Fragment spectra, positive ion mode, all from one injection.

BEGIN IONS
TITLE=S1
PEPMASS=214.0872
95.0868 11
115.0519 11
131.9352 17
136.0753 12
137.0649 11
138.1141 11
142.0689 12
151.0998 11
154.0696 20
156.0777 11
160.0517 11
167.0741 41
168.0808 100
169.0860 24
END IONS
Ion formula probably C13H12NO2+. Some main peaks are unassigned, so the spectrum may be mixed. Elutes at 2.7 min.

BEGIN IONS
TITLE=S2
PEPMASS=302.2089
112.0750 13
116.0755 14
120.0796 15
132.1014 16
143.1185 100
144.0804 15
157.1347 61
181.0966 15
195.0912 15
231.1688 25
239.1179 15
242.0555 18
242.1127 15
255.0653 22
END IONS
Ion formula probably C14H28N3O4+. A better scan would help confirm this. Elutes at 2.5 min.

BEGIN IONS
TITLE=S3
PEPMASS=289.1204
120.0792 14 C8H10N+ (C7H7NO4 lost)
129.0675 16
130.0643 16 C9H8N+ (C6H9NO4 lost)
144.0832 16
146.0619 15
146.0926 15
156.0822 23
168.0833 20
170.0967 100 C12H12N+ (C3H5NO4 lost)
180.0817 27 C13H10N+ (C2H7NO4 lost)
180.1002 16 C10H14NO2+ (C5H3NO2 lost)
182.0885 15
188.0703 31 C11H10NO2+ (C4H7NO2 lost)
216.1044 36
END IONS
Ion C15H17N2O4+, likely [M+H]+ of C15H16N2O4; structure open. A better scan would help confirm this. Estimated probability 0.91. Elutes at 2.9 min.
Ranked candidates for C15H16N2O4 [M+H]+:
- O=C(O)CCC1NC(C(=O)O)Cc2c1[nH]c1ccccc21: 44%
- O=C(O)CCC1(C(=O)O)NCCc2c1[nH]c1ccccc21: 8%
- other: 48%

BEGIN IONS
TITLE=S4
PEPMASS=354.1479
130.0667 77
134.0609 42 C8H8NO+
136.0769 45
150.0557 88 C8H8NO2+
152.0716 100 C8H10NO2+
159.1140 48
163.0879 56
207.0796 33 C15H11O+ (C4H9N3O3 lost)
225.0888 47
249.1018 49 C16H13N2O+ (C3H7NO3 lost)
267.1151 24
275.1196 34
279.1140 26 C17H15N2O2+ (C2H5NO2 lost)
281.1295 54 C17H17N2O2+ (C2H3NO2 lost)
END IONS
Ion C19H20N3O4+, likely [M+H]+ of C19H19N3O4; structure open. Estimated probability 0.84. Elutes at 3.1 min.
Ranked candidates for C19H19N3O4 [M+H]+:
- Cc1ncc(CO)c(C2NC(C(=O)O)Cc3c2[nH]c2ccccc32)c1O: 46%
- Cc1ncc(CO)c(C=NC(Cc2c[nH]c3ccccc23)C(=O)O)c1O: 9%
- O=C(O)C1=CC(=CC=NC(Cc2c[nH]c3ccccc23)C(=O)O)CCN1: 3%
- other: 42%

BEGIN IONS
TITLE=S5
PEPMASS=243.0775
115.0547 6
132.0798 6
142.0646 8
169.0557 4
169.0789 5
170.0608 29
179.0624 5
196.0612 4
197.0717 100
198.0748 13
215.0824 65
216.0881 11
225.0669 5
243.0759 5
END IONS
Probably not a sample metabolite as such: calcium adduct ion, CaC10H16N2ONa+. Estimated probability 0.69. Elutes at 2.6 min.

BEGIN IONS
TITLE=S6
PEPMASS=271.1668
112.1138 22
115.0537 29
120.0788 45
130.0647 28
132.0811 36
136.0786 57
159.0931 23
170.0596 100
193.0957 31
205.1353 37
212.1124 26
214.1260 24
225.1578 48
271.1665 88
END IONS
By mass alone: 115.0537 C9H7+. Elutes at 2.8 min.

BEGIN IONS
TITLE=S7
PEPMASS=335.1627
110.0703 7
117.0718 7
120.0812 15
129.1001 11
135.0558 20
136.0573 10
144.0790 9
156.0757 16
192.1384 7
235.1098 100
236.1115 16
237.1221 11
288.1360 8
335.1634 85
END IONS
By mass alone: 120.0812 C8H10N+. Elutes at 3.1 min.

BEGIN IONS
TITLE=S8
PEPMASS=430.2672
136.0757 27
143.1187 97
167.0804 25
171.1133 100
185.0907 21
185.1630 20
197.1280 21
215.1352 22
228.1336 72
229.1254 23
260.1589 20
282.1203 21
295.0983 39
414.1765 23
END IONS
By mass alone: 143.1187 C7H15N2O+. Elutes at 2.6 min.

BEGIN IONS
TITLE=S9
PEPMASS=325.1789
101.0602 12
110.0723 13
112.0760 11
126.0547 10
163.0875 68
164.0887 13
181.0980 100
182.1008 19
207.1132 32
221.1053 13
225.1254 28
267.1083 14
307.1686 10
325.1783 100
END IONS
Mass differences fit H2O to 307.1686. Elutes at 3.1 min.

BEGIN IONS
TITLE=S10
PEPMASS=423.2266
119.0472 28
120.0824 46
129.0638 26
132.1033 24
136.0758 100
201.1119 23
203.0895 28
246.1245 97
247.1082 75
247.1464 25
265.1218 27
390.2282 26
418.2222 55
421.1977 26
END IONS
Unassigned. Elutes at 3.0 min.

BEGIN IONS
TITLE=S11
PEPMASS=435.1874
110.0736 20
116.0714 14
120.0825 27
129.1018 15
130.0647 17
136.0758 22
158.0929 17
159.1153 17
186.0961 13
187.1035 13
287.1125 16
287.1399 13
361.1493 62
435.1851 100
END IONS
By mass alone: 130.0647 C9H8N+, 116.0714 C5H10NO2+. Elutes at 2.8 min.

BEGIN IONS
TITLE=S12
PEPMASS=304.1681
130.0660 20 C9H8N+ (C7H14N2O3 lost)
132.0812 52 C9H10N+ (C7H12N2O3 lost)
142.0646 26 C10H8N+ (C6H14N2O3 lost)
144.0814 37 C10H10N+ (C6H12N2O3 lost)
146.0602 31 C9H8NO+ (C7H14N2O2 lost)
159.0918 100 C10H11N2+ (C6H11NO3 lost)
160.0937 14
170.0611 20
180.1015 56 C10H14NO2+ (C6H8N2O lost)
187.0880 13
188.0702 34 C11H10NO2+ (C5H12N2O lost)
229.0474 12
287.1050 12
287.1443 15
END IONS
Tentatively Val-trp, CC(C)C(N)C(=O)NC(Cc1c[nH]c2ccccc12)C(=O)O or a related isomer (C16H21N3O3, [M+H]+). A better scan would help confirm this. Estimated probability 0.66. Elutes at 2.8 min.
Ranked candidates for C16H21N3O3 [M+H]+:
- Val-trp, CC(C)C(N)C(=O)NC(Cc1c[nH]c2ccccc12)C(=O)O: 25%
- tryptophylvaline, CC(C)C(NC(=O)C(N)Cc1c[nH]c2ccccc12)C(=O)O: 9%
- 2-(2-aminopentanoylamino)-3-(1H-indol-3-yl)propanoic acid, CCCC(N)C(=O)NC(Cc1c[nH]c2ccccc12)C(=O)O: 3%
- other: 63%

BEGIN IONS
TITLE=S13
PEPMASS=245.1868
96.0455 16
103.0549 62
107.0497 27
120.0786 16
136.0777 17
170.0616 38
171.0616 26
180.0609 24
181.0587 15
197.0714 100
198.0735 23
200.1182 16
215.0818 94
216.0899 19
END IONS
Ion formula probably C12H25N2O3+. A better scan would help confirm this. Some main peaks are unassigned, so the spectrum may be mixed. Elutes at 2.8 min.

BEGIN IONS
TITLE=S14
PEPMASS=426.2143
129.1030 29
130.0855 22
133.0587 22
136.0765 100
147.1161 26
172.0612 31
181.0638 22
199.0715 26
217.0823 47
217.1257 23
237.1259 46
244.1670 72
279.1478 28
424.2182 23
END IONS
By mass alone: 136.0765 C8H10NO+, 129.1030 C6H13N2O+. Elutes at 2.6 min.

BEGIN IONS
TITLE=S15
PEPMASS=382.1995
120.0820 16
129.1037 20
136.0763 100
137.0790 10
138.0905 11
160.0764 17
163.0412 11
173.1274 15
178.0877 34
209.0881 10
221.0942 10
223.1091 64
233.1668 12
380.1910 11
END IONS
Ion formula probably C18H28N3O6+. A better scan would help confirm this. Elutes at 3.1 min.

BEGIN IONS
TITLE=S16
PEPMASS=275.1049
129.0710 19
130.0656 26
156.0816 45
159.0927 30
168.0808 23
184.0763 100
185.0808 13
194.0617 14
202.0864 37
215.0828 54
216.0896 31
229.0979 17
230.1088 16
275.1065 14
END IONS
Mass differences fit CH2O2 to 229.0979, C2H4O2 to 215.0828. By mass alone: 156.0816 C11H10N+, 130.0656 C9H8N+. Elutes at 3.2 min.

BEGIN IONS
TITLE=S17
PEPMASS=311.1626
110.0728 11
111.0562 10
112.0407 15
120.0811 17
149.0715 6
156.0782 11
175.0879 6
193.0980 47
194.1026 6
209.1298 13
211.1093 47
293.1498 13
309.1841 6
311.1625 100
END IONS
By mass alone: 120.0811 C8H10N+, 111.0562 C5H7N2O+. Elutes at 3.0 min.

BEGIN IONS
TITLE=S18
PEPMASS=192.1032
106.0646 26 C7H8N+ (C4H6O2 lost)
107.0712 12
108.0816 24 C7H10N+ (C4H4O2 lost)
109.0856 13
132.0786 12
134.0609 58 C8H8NO+ (C3H6O lost)
146.0604 12 C9H8NO+ (C2H6O lost)
148.0722 13
149.0840 20
150.0923 64 C9H12NO+ (C2H2O lost)
151.0900 14
162.0573 17
174.0909 12 C11H12NO+ (H2O lost)
192.1023 100 precursor
END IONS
Ion formula probably C11H14NO2+. Estimated probability 0.59. Elutes at 2.5 min.

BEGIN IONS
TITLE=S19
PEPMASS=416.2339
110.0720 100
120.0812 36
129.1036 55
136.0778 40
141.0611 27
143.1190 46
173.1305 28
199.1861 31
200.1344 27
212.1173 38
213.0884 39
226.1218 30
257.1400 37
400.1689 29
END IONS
By mass alone: 120.0812 C8H10N+. Elutes at 3.0 min.

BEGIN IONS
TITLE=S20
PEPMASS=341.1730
106.0666 14
122.0860 11
123.0536 12
129.1027 19 C6H13N2O+
136.0777 18
177.1012 15 C10H13N2O+ (C6H12O5 lost)
180.0757 14
205.0987 28
241.1197 27 C11H17N2O4+ (C5H8O2 lost)
253.0713 12 C12H13O6+ (C4H12N2 lost)
276.1335 15
283.0585 13
323.1699 16
341.1717 100 precursor
END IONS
Ion formula probably C16H25N2O6+. A better scan would help confirm this. Estimated probability 0.74. Elutes at 2.7 min.

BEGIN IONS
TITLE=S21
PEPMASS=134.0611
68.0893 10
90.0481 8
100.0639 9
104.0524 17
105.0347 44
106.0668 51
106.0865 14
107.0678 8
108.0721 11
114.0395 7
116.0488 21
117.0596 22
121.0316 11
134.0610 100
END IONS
Ion formula C8H8NO+; adduct and structure open. A better scan would help confirm this. Elutes at 3.0 min.

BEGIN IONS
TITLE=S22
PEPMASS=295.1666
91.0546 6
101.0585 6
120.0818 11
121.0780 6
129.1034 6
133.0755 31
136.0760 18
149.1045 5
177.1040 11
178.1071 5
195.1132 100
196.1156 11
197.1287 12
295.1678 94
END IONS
By mass alone: 91.0546 C7H7+. Candidate ion formulas, none certain: C12H27N2O4S+, score 0.39; C15H23N2O4+, score 0.13. Elutes at 2.6 min.

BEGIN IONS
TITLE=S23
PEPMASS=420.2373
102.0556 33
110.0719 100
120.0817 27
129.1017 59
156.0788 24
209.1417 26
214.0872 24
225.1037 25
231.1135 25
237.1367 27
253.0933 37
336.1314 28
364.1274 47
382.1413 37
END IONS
By mass alone: 120.0817 C8H10N+, 102.0556 C4H8NO2+. Elutes at 2.8 min.

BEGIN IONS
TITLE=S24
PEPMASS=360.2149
110.0727 37
120.0805 47 C8H10N+
129.1017 70 C6H13N2O+
132.1022 31 C6H14NO2+
150.0575 35
163.0390 92 C9H7O3+ (C7H23N3O3 lost)
182.0939 73
197.1256 34
197.1682 30
200.1030 100 C8H14N3O3+ (C8H16O3 lost)
201.1242 77 C9H17N2O3+ (C7H13NO3 lost)
219.1512 46
220.1569 37
243.1344 43 C11H19N2O4+ (C5H11NO2 lost)
END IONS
Ion formula probably C16H30N3O6+. A better scan would help confirm this. Estimated probability 0.82. Elutes at 3.0 min.

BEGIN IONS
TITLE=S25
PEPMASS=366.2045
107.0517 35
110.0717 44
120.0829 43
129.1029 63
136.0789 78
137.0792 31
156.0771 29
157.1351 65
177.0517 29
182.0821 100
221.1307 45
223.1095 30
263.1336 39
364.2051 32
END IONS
Ion formula probably C18H28N3O5+. A better scan would help confirm this. Elutes at 2.9 min.

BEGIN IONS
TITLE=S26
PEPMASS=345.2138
98.0250 23
110.0712 35 C5H8N3+
141.1014 100 C7H13N2O+
152.0706 25 C8H10NO2+ (C7H19N3O3 lost)
155.1175 30 C8H15N2O+ (C7H14N2O4 lost)
166.0846 30
169.0946 24
183.1125 28 C9H15N2O2+ (C6H14N2O3 lost)
186.1256 56
200.1402 30
201.1287 21
215.1402 19 C10H19N2O3+ (C5H10N2O2 lost)
228.1388 19
343.1868 33
END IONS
Ion C15H29N4O5+, likely [M+H]+ of C15H28N4O5; structure open. A better scan would help confirm this. Estimated probability 0.90. Elutes at 2.5 min.
Ranked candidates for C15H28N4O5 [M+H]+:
- Asn-Val-Leu, CC(C)CC(NC(=O)C(NC(=O)C(N)CC(N)=O)C(C)C)C(=O)O: 17%
- Asn-Val-Ile, CCC(C)C(NC(=O)C(NC(=O)C(N)CC(N)=O)C(C)C)C(=O)O: 5%
- other: 78%

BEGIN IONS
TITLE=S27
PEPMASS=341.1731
110.0721 9
123.0574 20
129.1023 15 C6H13N2O+
149.0740 11
155.1165 9 C8H15N2O+ (C8H10O5 lost)
161.0703 10 C9H9N2O+ (C7H16O5 lost)
186.1242 14
187.0865 12 C11H11N2O+ (C5H14O5 lost)
205.0966 51 C11H13N2O2+ (C5H12O4 lost)
206.0994 12
223.1113 10
241.1173 31 C11H17N2O4+ (C5H8O2 lost)
297.1935 9
341.1727 100 precursor
END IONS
Ion C16H25N2O6+, likely [M+H]+ of C16H24N2O6; structure open. A better scan would help confirm this. Estimated probability 0.76. Elutes at 2.8 min.

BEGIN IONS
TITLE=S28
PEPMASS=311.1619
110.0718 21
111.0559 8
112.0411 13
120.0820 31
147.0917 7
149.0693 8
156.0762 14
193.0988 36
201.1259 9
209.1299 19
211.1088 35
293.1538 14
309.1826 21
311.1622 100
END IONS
By mass alone: 111.0559 C5H7N2O+. Elutes at 3.0 min.

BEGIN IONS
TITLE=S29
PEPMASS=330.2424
119.0491 23 C8H7O+
120.0792 23 C8H10N+
121.0659 10 C8H9O+
129.1034 18
136.0751 100 C8H10NO+ (C13H22O lost)
160.0717 11
172.1330 17 C9H18NO2+ (C12H14 lost)
173.1311 11 C13H17+ (C8H15NO2 lost)
185.1646 26
215.1349 13
226.0917 12
231.1716 17
262.1498 11
286.1259 10
END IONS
Ion formula probably C21H32NO2+. Estimated probability 0.83. Elutes at 3.0 min.

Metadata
The study covers: Homo sapiens, Rattus norvegicus
Instrument: maXis
Preparation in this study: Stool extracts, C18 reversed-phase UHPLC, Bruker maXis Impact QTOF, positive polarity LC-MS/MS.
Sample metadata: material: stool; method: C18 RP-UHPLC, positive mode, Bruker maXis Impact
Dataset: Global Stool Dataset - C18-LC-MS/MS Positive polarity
